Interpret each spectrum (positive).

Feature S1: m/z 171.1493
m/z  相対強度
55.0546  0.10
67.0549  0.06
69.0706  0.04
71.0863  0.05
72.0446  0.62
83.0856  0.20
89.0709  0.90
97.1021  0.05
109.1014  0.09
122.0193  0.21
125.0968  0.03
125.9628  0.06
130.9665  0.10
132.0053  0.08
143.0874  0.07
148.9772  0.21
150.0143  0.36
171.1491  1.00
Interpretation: Tentatively 3-Cyclohexyl-1,1-dimethylurea, CN(C)C(=O)NC1CCCCC1 (C9H18N2O, [M+H]+). Retention time: 3.5 min.
Peak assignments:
  171.1491 = C9H19N2O+ precursor
  109.1014 = C8H13+ (loss of CH6N2O)
  97.1021 = C7H13+ (loss of C2H6N2O)
  89.0709 = C3H9N2O+ (loss of C6H10)
  83.0856 = C6H11+ (loss of C3H8N2O)
  72.0446 = C3H6NO+ (loss of C6H13N)
  71.0863 = C5H11+
  69.0706 = C5H9+
  67.0549 = C5H7+
  55.0546 = C4H7+
Possible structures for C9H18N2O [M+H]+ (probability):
  3-Cyclohexyl-1,1-dimethylurea, CN(C)C(=O)NC1CCCCC1 0.62
  not listed 0.38

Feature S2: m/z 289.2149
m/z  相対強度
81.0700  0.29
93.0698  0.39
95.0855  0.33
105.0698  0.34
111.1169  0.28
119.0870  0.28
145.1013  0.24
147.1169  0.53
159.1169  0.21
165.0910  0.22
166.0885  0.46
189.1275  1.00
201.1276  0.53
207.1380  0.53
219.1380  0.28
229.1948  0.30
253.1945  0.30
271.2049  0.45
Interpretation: Ion formula probably C19H29O2+. A better scan would help confirm this. Retention time: 3.4 min.
Peak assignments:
  271.2049 = C19H27O+ (loss of H2O)
  253.1945 = C19H25+ (loss of 2 H2O)
  229.1948 = C17H25+ (loss of C2H4O2)
  219.1380 = C14H19O2+ (loss of C5H10)
  207.1380 = C13H19O2+ (loss of C6H10)
  201.1276 = C14H17O+ (loss of C5H12O)
  189.1275 = C13H17O+
  165.0910 = C10H13O2+
  159.1169 = C12H15+
  147.1169 = C11H15+
  145.1013 = C11H13+
  111.1169 = C8H15+
  105.0698 = C8H9+
  95.0855 = C7H11+
  93.0698 = C7H9+
  81.0700 = C6H9+

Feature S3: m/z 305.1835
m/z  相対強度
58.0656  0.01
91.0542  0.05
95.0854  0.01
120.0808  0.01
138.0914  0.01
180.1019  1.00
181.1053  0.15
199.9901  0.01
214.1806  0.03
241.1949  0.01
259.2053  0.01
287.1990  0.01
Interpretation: Low-mass fragments fit 91.0542 C7H7+. Ranked ion formulas (unconfirmed): C17H25N2O3+ (score 0.10, explains 69%). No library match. Retention time: 3.4 min.

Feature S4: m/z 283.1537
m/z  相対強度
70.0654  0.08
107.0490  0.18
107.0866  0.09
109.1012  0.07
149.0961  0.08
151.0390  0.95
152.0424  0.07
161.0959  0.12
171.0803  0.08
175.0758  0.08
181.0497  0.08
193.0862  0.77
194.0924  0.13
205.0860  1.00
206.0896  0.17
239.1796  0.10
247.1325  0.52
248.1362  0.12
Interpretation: C15H23O5+; most likely C15H22O5 as [M+H]+. No structure assigned. Retention time: 3.4 min.
Peak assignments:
  247.1325 = C15H19O3+ (loss of 2 H2O)
  205.0860 = C12H13O3+ (loss of C3H10O2)
  193.0862 = C11H13O3+ (loss of C4H10O2)
  181.0497 = C9H9O4+
  171.0803 = C12H11O+
  161.0959 = C11H13O+
  151.0390 = C8H7O3+
  149.0961 = C10H13O+
  109.1012 = C8H13+
  107.0866 = C8H11+
  107.0490 = C7H7O+

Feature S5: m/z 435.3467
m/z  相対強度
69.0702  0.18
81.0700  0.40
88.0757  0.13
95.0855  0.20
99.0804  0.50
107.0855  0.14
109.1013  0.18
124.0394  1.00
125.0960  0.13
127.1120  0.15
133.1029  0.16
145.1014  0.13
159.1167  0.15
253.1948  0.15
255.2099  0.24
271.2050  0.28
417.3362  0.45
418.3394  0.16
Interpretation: C27H47O4+; most likely C27H46O4 as [M+H]+. No structure assigned. Likely class: Steroids and steroid derivatives. Retention time: 3.5 min.
Peak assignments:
  417.3362 = C27H45O3+ (loss of H2O)
  159.1167 = C12H15+
  145.1014 = C11H13+
  127.1120 = C8H15O+
  125.0960 = C8H13O+
  109.1013 = C8H13+
  107.0855 = C8H11+
  99.0804 = C6H11O+
  95.0855 = C7H11+
  81.0700 = C6H9+
  69.0702 = C5H9+

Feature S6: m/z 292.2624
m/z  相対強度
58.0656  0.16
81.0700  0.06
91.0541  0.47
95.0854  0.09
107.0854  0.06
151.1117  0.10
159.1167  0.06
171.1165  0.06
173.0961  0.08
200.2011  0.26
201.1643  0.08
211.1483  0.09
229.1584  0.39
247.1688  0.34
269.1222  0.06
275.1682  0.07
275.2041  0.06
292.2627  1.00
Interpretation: C19H34NO+; most likely C19H34NO as [M]+. No structure assigned. Retention time: 3.4 min.
Peak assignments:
  292.2627 = C19H34NO+ precursor
  200.2011 = C12H26NO+ (loss of C7H8)
  159.1167 = C12H15+
  151.1117 = C10H15O+
  107.0854 = C8H11+
  95.0854 = C7H11+
  91.0541 = C7H7+
  81.0700 = C6H9+
  58.0656 = C3H8N+
Possible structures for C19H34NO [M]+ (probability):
  C[N+](C)(CCCCCCCCCCO)Cc1ccccc1 (in silico) 0.17
  not listed 0.83

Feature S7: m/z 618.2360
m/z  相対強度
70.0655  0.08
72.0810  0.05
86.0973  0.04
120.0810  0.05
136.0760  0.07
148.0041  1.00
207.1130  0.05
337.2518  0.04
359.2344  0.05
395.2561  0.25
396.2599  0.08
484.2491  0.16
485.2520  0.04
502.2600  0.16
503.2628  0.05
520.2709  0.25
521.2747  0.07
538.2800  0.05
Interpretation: [M+Na]+ of C26H45NO10S2; a weak lead is 3-Sulfocholyltaurine, CC(CCC(=O)NCCS(=O)(=O)O)C1CCC2C3C(O)CC4CC(OS(=O)(=O)O)CCC4(C)C3CC(O)C12C or something close to it. Likely class: Steroids and steroid derivatives. A better scan would help confirm this. Retention time: 3.4 min.
Peak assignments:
  538.2800 = C26H45NNaO7S+ (loss of SO3)
  520.2709 = C26H43NNaO6S+ (loss of H2O4S)
  136.0760 = C8H10NO+
  120.0810 = C8H10N+
  86.0973 = C5H12N+
  72.0810 = C4H10N+
  70.0655 = C4H8N+
Possible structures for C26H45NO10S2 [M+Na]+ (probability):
  3-Sulfocholyltaurine, CC(CCC(=O)NCCS(=O)(=O)O)C1CCC2C3C(O)CC4CC(OS(=O)(=O)O)CCC4(C)C3CC(O)C12C 0.13
  CC(CCC(=O)NCCS(=O)(=O)O)C1CCC2C3C(OS(=O)(=O)O)CC4CC(O)CCC4(C)C3CC(O)C12C 0.08
  CC(CCC(=O)NCCS(=O)(=O)O)C1CCC2C3C(OS(=O)(=O)O)C(O)C4CC(O)CCC4(C)C3CCC12C 0.06
  not listed 0.73

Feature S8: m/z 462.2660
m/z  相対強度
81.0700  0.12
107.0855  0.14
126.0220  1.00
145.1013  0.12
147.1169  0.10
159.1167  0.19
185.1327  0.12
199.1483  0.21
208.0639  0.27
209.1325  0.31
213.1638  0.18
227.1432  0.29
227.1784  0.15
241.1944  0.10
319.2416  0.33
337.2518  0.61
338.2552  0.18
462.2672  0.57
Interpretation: Ion formula probably C26H40NO4S+. Retention time: 3.4 min.
Peak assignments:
  462.2672 = C26H40NO4S+ precursor
  337.2518 = C24H33O+
  319.2416 = C24H31+
  241.1944 = C18H25+
  227.1784 = C17H23+
  227.1432 = C16H19O+
  213.1638 = C16H21+
  209.1325 = C16H17+
  208.0639 = C7H14NO4S+
  199.1483 = C15H19+
  185.1327 = C14H17+
  159.1167 = C12H15+
  147.1169 = C11H15+
  145.1013 = C11H13+
  126.0220 = C2H8NO3S+
  107.0855 = C8H11+
  81.0700 = C6H9+

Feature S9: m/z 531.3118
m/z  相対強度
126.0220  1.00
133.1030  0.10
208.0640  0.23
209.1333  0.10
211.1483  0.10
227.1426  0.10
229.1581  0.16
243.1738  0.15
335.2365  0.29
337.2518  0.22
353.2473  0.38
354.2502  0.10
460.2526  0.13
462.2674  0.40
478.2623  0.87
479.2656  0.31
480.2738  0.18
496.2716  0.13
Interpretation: Ion formula probably C26H47N2O7S+. Likely class: Steroids and steroid derivatives. Retention time: 3.4 min.
Peak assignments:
  496.2716 = C26H42NO6S+ (loss of H2O + NH3)
  478.2623 = C26H40NO5S+ (loss of 2 H2O + NH3)
  460.2526 = C26H38NO4S+ (loss of H9NO3)
  243.1738 = C17H23O+
  229.1581 = C16H21O+
  227.1426 = C16H19O+
  211.1483 = C16H19+
  208.0640 = C7H14NO4S+
  126.0220 = C2H8NO3S+
Possible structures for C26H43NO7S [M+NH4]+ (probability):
  CC(CCC(=O)NCCS(=O)(=O)O)C1CCC2C3C(=O)C(O)C4CC(O)CCC4(C)C3CCC12C (in silico) 0.14
  not listed 0.86

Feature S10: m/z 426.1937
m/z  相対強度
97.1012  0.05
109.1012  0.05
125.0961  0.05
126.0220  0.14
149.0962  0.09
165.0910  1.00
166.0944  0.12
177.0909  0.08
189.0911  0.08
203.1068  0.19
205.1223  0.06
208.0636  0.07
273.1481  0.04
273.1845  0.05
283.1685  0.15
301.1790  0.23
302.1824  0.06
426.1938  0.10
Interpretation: C21H32NO6S+; most likely C21H31NO6S as [M+H]+. No structure assigned. Retention time: 3.4 min.
Peak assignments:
  426.1938 = C21H32NO6S+ precursor
  301.1790 = C19H25O3+
  283.1685 = C19H23O2+
  273.1845 = C18H25O2+
  273.1481 = C17H21O3+
  208.0636 = C7H14NO4S+
  205.1223 = C13H17O2+
  203.1068 = C13H15O2+
  189.0911 = C12H13O2+
  177.0909 = C11H13O2+
  165.0910 = C10H13O2+
  149.0962 = C10H13O+
  126.0220 = C2H8NO3S+
  125.0961 = C8H13O+
  109.1012 = C8H13+
  97.1012 = C7H13+

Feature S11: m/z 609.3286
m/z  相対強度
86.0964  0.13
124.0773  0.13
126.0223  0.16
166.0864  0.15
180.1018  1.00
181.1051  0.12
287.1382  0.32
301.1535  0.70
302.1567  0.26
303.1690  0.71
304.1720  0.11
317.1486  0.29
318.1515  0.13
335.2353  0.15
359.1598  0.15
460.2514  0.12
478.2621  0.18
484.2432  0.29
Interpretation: Ion formula probably C33H45N4O7+. Likely class: Tetrapyrroles and derivatives. Retention time: 3.5 min.
Peak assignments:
  484.2432 = C26H34N3O6+
  359.1598 = C19H23N2O5+
  317.1486 = C17H21N2O4+
  303.1690 = C17H23N2O3+
  301.1535 = C17H21N2O3+
  287.1382 = C16H19N2O3+
  180.1018 = C10H14NO2+
  166.0864 = C9H12NO2+
  86.0964 = C5H12N+

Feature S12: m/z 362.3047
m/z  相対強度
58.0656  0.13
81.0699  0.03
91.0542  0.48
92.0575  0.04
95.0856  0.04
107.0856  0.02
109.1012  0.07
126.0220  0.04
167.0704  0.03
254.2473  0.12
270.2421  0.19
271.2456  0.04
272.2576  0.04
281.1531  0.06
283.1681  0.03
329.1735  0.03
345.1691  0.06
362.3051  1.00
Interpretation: [M]+ of C23H40NO2; a weak lead is C[N+](C)(CCCCCCCCCCCCCC(=O)O)Cc1ccccc1 or something close to it. Likely class: Benzene and substituted derivatives. Retention time: 3.5 min.
Peak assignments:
  362.3051 = C23H40NO2+ precursor
  272.2576 = C16H34NO2+ (loss of C7H6)
  270.2421 = C16H32NO2+ (loss of C7H8)
  254.2473 = C16H32NO+
  109.1012 = C8H13+
  107.0856 = C8H11+
  95.0856 = C7H11+
  91.0542 = C7H7+
  81.0699 = C6H9+
  58.0656 = C3H8N+
Possible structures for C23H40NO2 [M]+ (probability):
  C[N+](C)(CCCCCCCCCCCCCC(=O)O)Cc1ccccc1 0.23
  not listed 0.77

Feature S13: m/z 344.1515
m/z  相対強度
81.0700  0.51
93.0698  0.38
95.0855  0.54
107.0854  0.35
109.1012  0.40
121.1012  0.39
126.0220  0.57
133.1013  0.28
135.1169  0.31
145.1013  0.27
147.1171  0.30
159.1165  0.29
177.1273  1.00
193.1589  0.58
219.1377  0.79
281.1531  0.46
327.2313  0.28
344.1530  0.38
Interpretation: Ion formula probably C16H26NO5S+. A better scan would help confirm this. Retention time: 3.5 min.
Peak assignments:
  344.1530 = C16H26NO5S+ precursor
  219.1377 = C14H19O2+
  193.1589 = C13H21O+
  177.1273 = C12H17O+
  159.1165 = C12H15+
  147.1171 = C11H15+
  145.1013 = C11H13+
  135.1169 = C10H15+
  133.1013 = C10H13+
  126.0220 = C2H8NO3S+
  121.1012 = C9H13+
  109.1012 = C8H13+
  107.0854 = C8H11+
  95.0855 = C7H11+
  93.0698 = C7H9+
  81.0700 = C6H9+

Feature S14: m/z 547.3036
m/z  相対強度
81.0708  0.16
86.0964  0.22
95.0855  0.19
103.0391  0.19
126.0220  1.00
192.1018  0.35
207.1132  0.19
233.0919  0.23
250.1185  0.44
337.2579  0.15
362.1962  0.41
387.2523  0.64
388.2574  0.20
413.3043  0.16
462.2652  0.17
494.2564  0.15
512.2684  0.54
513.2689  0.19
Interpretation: Ion formula probably C26H47N2O8S+. Retention time: 3.4 min.
Peak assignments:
  512.2684 = C26H42NO7S+ (loss of H2O + NH3)
  494.2564 = C26H40NO6S+ (loss of 2 H2O + NH3)
  413.3043 = C22H41N2O5+
  387.2523 = C24H35O4+
  250.1185 = C14H18O4+•
  233.0919 = C12H13N2O3+
  207.1132 = C11H15N2O2+
  192.1018 = C11H14NO2+
  126.0220 = C2H8NO3S+
  103.0391 = C4H7O3+
  95.0855 = C7H11+
  86.0964 = C5H12N+
  81.0708 = C6H9+

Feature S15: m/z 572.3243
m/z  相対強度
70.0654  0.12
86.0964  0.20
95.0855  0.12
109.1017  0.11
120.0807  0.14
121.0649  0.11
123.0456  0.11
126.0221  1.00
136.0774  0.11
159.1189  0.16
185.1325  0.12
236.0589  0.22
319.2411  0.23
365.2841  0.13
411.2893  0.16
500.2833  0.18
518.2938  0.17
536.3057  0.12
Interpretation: C29H50NO8S+; most likely C29H49NO8S as [M+H]+. No structure assigned. Likely class: Steroids and steroid derivatives. Retention time: 3.5 min.
Peak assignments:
  536.3057 = C29H46NO6S+ (loss of 2 H2O)
  518.2938 = C29H44NO5S+ (loss of 3 H2O)
  500.2833 = C29H42NO4S+ (loss of H8O4)
  411.2893 = C27H39O3+
  365.2841 = C26H37O+
  236.0589 = C8H14NO5S+
  185.1325 = C14H17+
  126.0221 = C2H8NO3S+
  121.0649 = C8H9O+
  120.0807 = C8H10N+
  109.1017 = C8H13+
  95.0855 = C7H11+
  86.0964 = C5H12N+
  70.0654 = C4H8N+

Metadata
Source: Mus musculus
MS platform: Q-Exactive
Study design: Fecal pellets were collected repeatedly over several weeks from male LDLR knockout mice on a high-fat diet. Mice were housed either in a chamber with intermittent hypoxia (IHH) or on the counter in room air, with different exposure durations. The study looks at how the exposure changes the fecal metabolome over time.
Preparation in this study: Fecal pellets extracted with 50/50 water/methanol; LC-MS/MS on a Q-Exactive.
Dose: 8 weeks
Cage: 4
Extract: 50/50 water/methanol
Time: collection 3
Treatment: room air control
Setting: On counter
Latitude and longitude as deposited: 32.84 N, 117.26 W
Medium: high-fat diet
Genotype: LDLR knockout
Material: feces
Project: Mouse Fecal Metabolites
Tags: Mouse, Fecal, Feces
Accession: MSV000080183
